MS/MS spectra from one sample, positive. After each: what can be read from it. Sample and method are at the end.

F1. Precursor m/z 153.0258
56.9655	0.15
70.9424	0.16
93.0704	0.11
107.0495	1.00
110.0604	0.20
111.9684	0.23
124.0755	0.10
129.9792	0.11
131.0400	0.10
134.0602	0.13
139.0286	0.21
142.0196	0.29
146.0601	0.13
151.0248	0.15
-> Small ions: 107.0495 C7H7O+. No confident formula. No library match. tR 1.5 min.

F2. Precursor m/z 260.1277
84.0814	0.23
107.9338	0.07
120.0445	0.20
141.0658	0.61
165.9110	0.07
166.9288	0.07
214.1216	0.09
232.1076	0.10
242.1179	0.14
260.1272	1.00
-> Mass differences fit H2O to 242.1179. Small ions: 84.0814 C5H10N+. Possible markers: 84.0814 (lysine or pipecolate immonium). No confident formula. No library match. tR 1.6 min.

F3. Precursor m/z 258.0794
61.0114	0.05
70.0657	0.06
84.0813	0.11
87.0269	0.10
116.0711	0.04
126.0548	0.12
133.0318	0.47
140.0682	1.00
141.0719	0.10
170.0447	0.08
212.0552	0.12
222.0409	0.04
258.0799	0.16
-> Small ions: 84.0813 C5H10N+, 70.0657 C4H8N+. No confident formula. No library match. tR 1.7 min.

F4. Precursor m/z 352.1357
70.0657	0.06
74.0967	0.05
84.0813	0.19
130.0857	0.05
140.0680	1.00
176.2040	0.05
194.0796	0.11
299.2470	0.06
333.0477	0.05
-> Small ions: 84.0813 C5H10N+, 74.0967 C4H12N+, 70.0657 C4H8N+. Possible markers: 84.0813 (lysine or pipecolate immonium). Candidate ion formulas, none certain: C15H23NNaO7+ 0.39. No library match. tR 1.7 min.

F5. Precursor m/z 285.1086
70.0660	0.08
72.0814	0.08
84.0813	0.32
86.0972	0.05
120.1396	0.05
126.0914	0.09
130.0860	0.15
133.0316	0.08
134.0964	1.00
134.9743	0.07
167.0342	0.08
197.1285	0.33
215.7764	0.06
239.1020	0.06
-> Candidate ion formulas, none certain: C12H17N2O6+ 0.50. Top candidate: [M+H]+ of C12H16N2O6. Under C12H17N2O6+: fragment formulas: 239.1020 C11H15N2O4+, 197.1285 C10H17N2O2+, 167.0342 C8H7O4+, 134.0964 C9H12N+, 130.0860 C6H12NO2+, 126.0914 C7H12NO+, 86.0972 C5H12N+, 84.0813 C5H10N+, 72.0814 C4H10N+, 70.0660 C4H8N+. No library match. tR 1.7 min.

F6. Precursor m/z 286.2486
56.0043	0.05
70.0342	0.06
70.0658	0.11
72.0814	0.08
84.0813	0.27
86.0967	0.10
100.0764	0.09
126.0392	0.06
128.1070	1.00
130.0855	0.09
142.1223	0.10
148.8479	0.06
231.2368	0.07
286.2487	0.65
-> Ion C15H32N3O2+, likely [M+H]+ of C15H31N3O2; structure open. tR 1.9 min.
Possible structures for C15H31N3O2 [M+H]+ (probability): CCCC(=O)NCCCCNCCCNC(=O)CCC (in silico): 9% | CC(C)C(=O)NCCCCNCCCNC(=O)C(C)C (in silico): 6% | none of these: 85%
Fragment ions: 70.0658 C4H8N+ | 72.0814 C4H10N+ | 84.0813 C5H10N+ | 86.0967 C5H12N+ | 100.0764 C5H10NO+ (loss of C10H22N2O) | 128.1070 C7H14NO+ (loss of C8H18N2O) | 130.0855 C6H12NO2+ (loss of C9H20N2) | 142.1223 C8H16NO+ (loss of C7H16N2O) | 286.2487 C15H32N3O2+ (precursor)

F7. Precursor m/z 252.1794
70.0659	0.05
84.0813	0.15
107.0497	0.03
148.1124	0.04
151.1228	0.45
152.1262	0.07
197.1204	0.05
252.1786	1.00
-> Small ions: 148.1124 C10H14N+, 84.0813 C5H10N+, 70.0659 C4H8N+. Possible markers: 84.0813 (lysine or pipecolate immonium). No confident formula. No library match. tR 1.9 min.

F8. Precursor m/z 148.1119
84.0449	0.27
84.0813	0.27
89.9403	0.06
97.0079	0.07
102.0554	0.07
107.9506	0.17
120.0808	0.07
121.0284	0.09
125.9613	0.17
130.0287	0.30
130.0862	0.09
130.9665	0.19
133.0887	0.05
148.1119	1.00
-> Mass differences fit C2H4 to 120.0808. Small ions: 120.0808 C8H10N+, 84.0813 C5H10N+. Possible markers: 120.0808 (phenylalanine immonium), 84.0813 (lysine or pipecolate immonium). No confident formula. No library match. tR 1.9 min.

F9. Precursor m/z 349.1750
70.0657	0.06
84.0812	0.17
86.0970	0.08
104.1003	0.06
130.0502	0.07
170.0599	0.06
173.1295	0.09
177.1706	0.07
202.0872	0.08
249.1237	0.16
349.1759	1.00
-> Ion formula probably C18H25N2O5+. This scan alone may not settle the call. tR 1.9 min.
Fragment ions: 70.0657 C4H8N+ | 84.0812 C5H10N+ | 86.0970 C5H12N+ | 130.0502 C5H8NO3+ | 170.0599 C11H8NO+ (loss of C7H17NO4) | 173.1295 C8H17N2O2+ (loss of C10H8O3) | 202.0872 C12H12NO2+ (loss of C6H13NO3) | 249.1237 C13H17N2O3+ (loss of C5H8O2) | 349.1759 C18H25N2O5+ (precursor)

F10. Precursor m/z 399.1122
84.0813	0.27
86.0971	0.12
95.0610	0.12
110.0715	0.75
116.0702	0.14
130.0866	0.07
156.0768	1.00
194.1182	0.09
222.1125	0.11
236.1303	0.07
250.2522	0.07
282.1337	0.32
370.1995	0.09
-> Small ions: 156.0768 C6H10N3O2+, 130.0866 C6H12NO2+, 116.0702 C5H10NO2+, 110.0715 C5H8N3+, 95.0610 C5H7N2+, 86.0971 C5H12N+, 84.0813 C5H10N+. Possible markers: 110.0715 (histidine immonium), 84.0813 (lysine or pipecolate immonium). No confident formula. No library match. tR 2.0 min.

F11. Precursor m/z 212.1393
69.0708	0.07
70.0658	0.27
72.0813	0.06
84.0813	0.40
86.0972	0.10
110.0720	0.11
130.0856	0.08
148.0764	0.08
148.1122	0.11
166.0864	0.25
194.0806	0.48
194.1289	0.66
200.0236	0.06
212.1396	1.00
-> Ion formula probably C10H18N3O2+. This ion alone may not settle the call. tR 2.0 min.
Fragment ions: 69.0708 C5H9+ (loss of C5H9N3O2) | 70.0658 C4H8N+ (loss of C6H10N2O2) | 72.0813 C4H10N+ (loss of C6H8N2O2) | 84.0813 C5H10N+ (loss of C5H8N2O2) | 86.0972 C5H12N+ (loss of C5H6N2O2) | 110.0720 C5H8N3+ (loss of C5H10O2) | 130.0856 C6H12NO2+ (loss of C4H6N2) | 148.0764 C9H10NO+ (loss of CH8N2O) | 166.0864 C9H12NO2+ (loss of CH6N2) | 194.1289 C10H16N3O+ (loss of H2O) | 212.1396 C10H18N3O2+ (precursor)

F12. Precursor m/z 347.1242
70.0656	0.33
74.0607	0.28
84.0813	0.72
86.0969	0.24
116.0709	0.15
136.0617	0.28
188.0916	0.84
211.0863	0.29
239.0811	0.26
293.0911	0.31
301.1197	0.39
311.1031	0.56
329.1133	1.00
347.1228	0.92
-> Mass differences fit 2 H2O to 311.1031, CH2O2 to 301.1197. Candidate ion formulas, none certain: C17H19N2O6+ 0.75. Top candidate: [M+H]+ of C17H18N2O6. Under C17H19N2O6+: peaks explained: 329.1133 C17H17N2O5+, 311.1031 C17H15N2O4+, 301.1197 C16H17N2O4+, 239.0811 C14H11N2O2+, 211.0863 C13H11N2O+, 188.0916 C8H14NO4+, 116.0709 C5H10NO2+, 86.0969 C5H12N+, 84.0813 C5H10N+, 74.0607 C3H8NO+, 70.0656 C4H8N+. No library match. tR 2.1 min.

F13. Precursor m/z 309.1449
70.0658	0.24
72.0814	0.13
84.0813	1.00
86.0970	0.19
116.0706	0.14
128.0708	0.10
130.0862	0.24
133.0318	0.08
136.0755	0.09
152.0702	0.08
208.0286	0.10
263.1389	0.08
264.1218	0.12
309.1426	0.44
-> Candidate ion formulas, none certain: C15H21N2O5+ 0.52. Top candidate: [M+H]+ of C15H20N2O5. Under C15H21N2O5+: fragment formulas: 263.1389 C14H19N2O3+, 152.0702 C8H10NO2+, 136.0755 C8H10NO+, 130.0862 C6H12NO2+, 128.0708 C6H10NO2+, 116.0706 C5H10NO2+, 86.0970 C5H12N+, 84.0813 C5H10N+, 72.0814 C4H10N+, 70.0658 C4H8N+. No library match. tR 2.1 min.

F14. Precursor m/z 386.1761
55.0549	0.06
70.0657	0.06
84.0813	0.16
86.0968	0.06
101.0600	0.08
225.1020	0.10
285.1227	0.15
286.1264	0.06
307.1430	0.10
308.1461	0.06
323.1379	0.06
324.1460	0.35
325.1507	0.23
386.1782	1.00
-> Small ions: 101.0600 C5H9O2+, 86.0968 C5H12N+, 84.0813 C5H10N+, 70.0657 C4H8N+, 55.0549 C4H7+. Possible markers: 86.0968 (leucine or isoleucine immonium), 84.0813 (lysine or pipecolate immonium), 70.0657 (proline immonium). No confident formula. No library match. tR 2.1 min.

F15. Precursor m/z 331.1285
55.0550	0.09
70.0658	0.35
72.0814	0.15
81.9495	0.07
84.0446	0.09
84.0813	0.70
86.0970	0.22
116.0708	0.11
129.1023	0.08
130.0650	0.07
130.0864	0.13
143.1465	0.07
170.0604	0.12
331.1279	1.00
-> Candidate ion formulas, none certain: C17H19N2O5+ 0.85. Top candidate: [M+H]+ of C17H18N2O5. Under C17H19N2O5+: peaks explained: 170.0604 C11H8NO+, 130.0864 C6H12NO2+, 130.0650 C9H8N+, 129.1023 C6H13N2O+, 116.0708 C5H10NO2+, 86.0970 C5H12N+, 84.0813 C5H10N+, 84.0446 C4H6NO+, 72.0814 C4H10N+, 70.0658 C4H8N+, 55.0550 C4H7+. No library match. tR 2.2 min.

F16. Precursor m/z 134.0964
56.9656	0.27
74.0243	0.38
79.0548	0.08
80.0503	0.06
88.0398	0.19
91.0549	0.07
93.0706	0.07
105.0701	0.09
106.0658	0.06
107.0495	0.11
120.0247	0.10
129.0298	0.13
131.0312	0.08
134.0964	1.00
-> Ion formula probably C9H12N+. This spectrum alone may not be enough to confirm it. tR 2.2 min.

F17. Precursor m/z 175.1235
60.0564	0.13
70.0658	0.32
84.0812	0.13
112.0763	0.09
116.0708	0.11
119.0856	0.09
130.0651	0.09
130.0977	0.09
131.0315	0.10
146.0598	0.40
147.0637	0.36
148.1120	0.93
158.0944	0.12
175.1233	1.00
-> Ion C11H15N2+, likely [M+H]+ of C11H14N2; structure open. tR 2.3 min.
Fragment ions: 70.0658 C4H8N+ (loss of C7H7N) | 84.0812 C5H10N+ (loss of C6H5N) | 119.0856 C9H11+ (loss of C2H4N2) | 130.0651 C9H8N+ (loss of C2H7N) | 148.1120 C10H14N+ (loss of HCN) | 175.1233 C11H15N2+ (precursor)

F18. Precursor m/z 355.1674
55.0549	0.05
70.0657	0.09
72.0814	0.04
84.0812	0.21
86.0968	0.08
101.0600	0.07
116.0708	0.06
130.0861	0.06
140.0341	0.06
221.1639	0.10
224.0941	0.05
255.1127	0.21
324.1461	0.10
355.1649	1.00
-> Small ions: 140.0341 C6H6NO3+, 116.0708 C5H10NO2+, 101.0600 C5H9O2+, 86.0968 C5H12N+, 84.0812 C5H10N+, 72.0814 C4H10N+, 70.0657 C4H8N+, 55.0549 C4H7+. Possible markers: 86.0968 (leucine or isoleucine immonium), 84.0812 (lysine or pipecolate immonium), 70.0657 (proline immonium). No confident formula. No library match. tR 2.3 min.

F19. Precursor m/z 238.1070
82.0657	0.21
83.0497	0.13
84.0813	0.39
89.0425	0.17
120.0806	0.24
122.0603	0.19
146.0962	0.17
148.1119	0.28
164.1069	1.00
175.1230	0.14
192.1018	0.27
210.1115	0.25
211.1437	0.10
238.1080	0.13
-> Ion C12H16NO4+, likely [M+H]+ of C12H15NO4; structure open. tR 2.4 min.
Fragment ions: 82.0657 C5H8N+ (loss of C7H8O4) | 83.0497 C5H7O+ (loss of C7H9NO3) | 84.0813 C5H10N+ (loss of C7H6O4) | 120.0806 C8H10N+ (loss of C4H6O4) | 122.0603 C7H8NO+ (loss of C5H8O3) | 146.0962 C10H12N+ (loss of C2H4O4) | 148.1119 C10H14N+ (loss of C2H2O4) | 164.1069 C10H14NO+ (loss of C2H2O3) | 192.1018 C11H14NO2+ (loss of CH2O2) | 238.1080 C12H16NO4+ (precursor)

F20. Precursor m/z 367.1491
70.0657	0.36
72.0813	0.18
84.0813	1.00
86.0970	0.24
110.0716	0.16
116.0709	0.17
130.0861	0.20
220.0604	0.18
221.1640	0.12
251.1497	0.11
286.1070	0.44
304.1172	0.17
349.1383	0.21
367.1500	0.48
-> Candidate ion formulas, none certain: C17H23N2O7+ 0.82. Top candidate: [M+H]+ of C17H22N2O7. Under C17H23N2O7+: assigned ions: 304.1172 C16H18NO5+, 286.1070 C16H16NO4+, 220.0604 C11H10NO4+, 130.0861 C6H12NO2+, 116.0709 C5H10NO2+, 86.0970 C5H12N+, 84.0813 C5H10N+, 72.0813 C4H10N+, 70.0657 C4H8N+. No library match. tR 2.4 min.

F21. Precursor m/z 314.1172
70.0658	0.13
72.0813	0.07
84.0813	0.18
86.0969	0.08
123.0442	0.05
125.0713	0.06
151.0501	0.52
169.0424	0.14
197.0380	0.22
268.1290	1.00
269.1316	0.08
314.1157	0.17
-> Small ions: 125.0713 C6H9N2O+, 86.0969 C5H12N+, 84.0813 C5H10N+, 72.0813 C4H10N+, 70.0658 C4H8N+. Possible markers: 84.0813 (lysine or pipecolate immonium). No confident formula. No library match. tR 2.4 min.

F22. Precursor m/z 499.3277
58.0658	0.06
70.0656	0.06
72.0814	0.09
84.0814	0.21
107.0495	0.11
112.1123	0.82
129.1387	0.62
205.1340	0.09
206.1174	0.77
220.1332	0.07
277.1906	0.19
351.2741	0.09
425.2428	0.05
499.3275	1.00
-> [M+H]+ of C28H42N4O4; a weak lead is O=C(CCc1ccccc1O)NCCCNCCCCNCCCNC(=O)CCc1ccccc1O or something close to it. Class: Phenols. tR 2.4 min.
Possible structures for C28H42N4O4 [M+H]+ (probability): O=C(CCc1ccccc1O)NCCCNCCCCNCCCNC(=O)CCc1ccccc1O: 17% | NCCCNCCCCN(CCCNC(=O)CCc1ccc(O)cc1)C(=O)CCc1ccc(O)cc1 (in silico): 7% | O=C(CCc1ccc(O)cc1)NCCCNCCCCNCCCNC(=O)CCc1ccc(O)cc1: 4% | none of these: 72%
Fragment ions: 58.0658 C3H8N+ | 70.0656 C4H8N+ | 72.0814 C4H10N+ | 84.0814 C5H10N+ | 107.0495 C7H7O+ | 112.1123 C7H14N+ | 129.1387 C7H17N2+ | 205.1340 C12H17N2O+ | 206.1174 C12H16NO2+ | 220.1332 C13H18NO2+ | 277.1906 C16H25N2O2+ | 425.2428 C25H33N2O4+ (loss of C3H10N2) | 499.3275 C28H43N4O4+ (precursor)

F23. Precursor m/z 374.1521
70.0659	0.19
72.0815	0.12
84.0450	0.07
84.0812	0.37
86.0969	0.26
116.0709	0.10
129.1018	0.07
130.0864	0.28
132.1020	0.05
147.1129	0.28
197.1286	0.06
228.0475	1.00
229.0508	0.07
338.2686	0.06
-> Small ions: 147.1129 C6H15N2O2+, 132.1020 C6H14NO2+, 130.0864 C6H12NO2+, 116.0709 C5H10NO2+, 86.0969 C5H12N+, 84.0812 C5H10N+, 84.0450 C4H6NO+, 72.0815 C4H10N+, 70.0659 C4H8N+. Possible markers: 86.0969 (leucine or isoleucine immonium), 84.0812 (lysine or pipecolate immonium), 70.0659 (proline immonium). Candidate ion formulas, none certain: C19H24N3O3S+ 0.28. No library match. tR 2.5 min.

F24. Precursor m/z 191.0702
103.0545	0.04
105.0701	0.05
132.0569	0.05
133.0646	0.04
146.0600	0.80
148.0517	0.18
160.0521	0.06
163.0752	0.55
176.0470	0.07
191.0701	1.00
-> Likely 3,4-Dimethoxycinnamic acid, COc1ccc(C=CC(=O)O)cc1OC (C11H12O4, [M+H-H2O]+). tR 2.5 min.

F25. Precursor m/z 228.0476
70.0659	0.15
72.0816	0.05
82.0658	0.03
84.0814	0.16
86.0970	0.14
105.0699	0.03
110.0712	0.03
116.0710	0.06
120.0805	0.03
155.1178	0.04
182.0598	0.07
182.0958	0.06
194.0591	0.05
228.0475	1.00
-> Small ions: 116.0710 C5H10NO2+, 72.0816 C4H10N+. No confident formula. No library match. tR 2.6 min.

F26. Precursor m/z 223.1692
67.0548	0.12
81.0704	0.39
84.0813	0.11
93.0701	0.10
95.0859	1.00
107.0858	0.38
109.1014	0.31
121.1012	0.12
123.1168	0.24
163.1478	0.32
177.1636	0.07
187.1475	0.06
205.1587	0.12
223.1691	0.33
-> Mass differences fit H2O to 205.1587, C2H4O2 to 163.1478. Small ions: 163.1478 C12H19+, 123.1168 C9H15+, 121.1012 C9H13+, 109.1014 C8H13+, 107.0858 C8H11+, 95.0859 C7H11+, 93.0701 C7H9+, 81.0704 C6H9+, 67.0548 C5H7+. No confident formula. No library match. tR 2.6 min.

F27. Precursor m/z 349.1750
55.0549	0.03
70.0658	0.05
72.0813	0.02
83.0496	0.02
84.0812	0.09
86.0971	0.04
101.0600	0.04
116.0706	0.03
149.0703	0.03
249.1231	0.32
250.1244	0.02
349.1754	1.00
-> Ion formula probably C18H25N2O5+. This scan alone may not settle the call. tR 2.6 min.
Fragment ions: 55.0549 C4H7+ | 70.0658 C4H8N+ | 72.0813 C4H10N+ | 83.0496 C5H7O+ | 84.0812 C5H10N+ | 86.0971 C5H12N+ | 101.0600 C5H9O2+ | 116.0706 C5H10NO2+ | 149.0703 C8H9N2O+ | 249.1231 C13H17N2O3+ (loss of C5H8O2) | 349.1754 C18H25N2O5+ (precursor)

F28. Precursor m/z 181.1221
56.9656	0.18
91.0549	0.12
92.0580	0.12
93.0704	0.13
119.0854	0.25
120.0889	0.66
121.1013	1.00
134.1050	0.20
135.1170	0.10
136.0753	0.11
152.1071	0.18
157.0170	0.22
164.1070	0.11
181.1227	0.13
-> Ion formula probably C11H17O2+. tR 2.7 min.

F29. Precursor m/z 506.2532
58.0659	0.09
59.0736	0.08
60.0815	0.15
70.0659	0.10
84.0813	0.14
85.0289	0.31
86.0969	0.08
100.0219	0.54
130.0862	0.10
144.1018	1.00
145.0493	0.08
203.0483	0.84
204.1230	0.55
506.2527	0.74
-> Small ions: 130.0862 C6H12NO2+, 86.0969 C5H12N+, 85.0289 C4H5O2+, 84.0813 C5H10N+, 70.0659 C4H8N+, 60.0815 C3H10N+, 58.0659 C3H8N+. Possible markers: 85.0289 (the acylcarnitine marker). No confident formula. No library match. tR 2.8 min.

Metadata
Species: Rattus norvegicus
Mass spectrometer: Q Exactive
This injection: material: feces; extract: methanol-water methanol-water (1:1); latitude and longitude as deposited: 42.06 N, 87.67 W; strain: Sprague Dawley; treatment: prebiotic diet (GOS and polydextrose); method: C18 reverse phase, positive mode, Q Exactive; time: time point 1
Data set: ONR Primary - Stool and Plasma
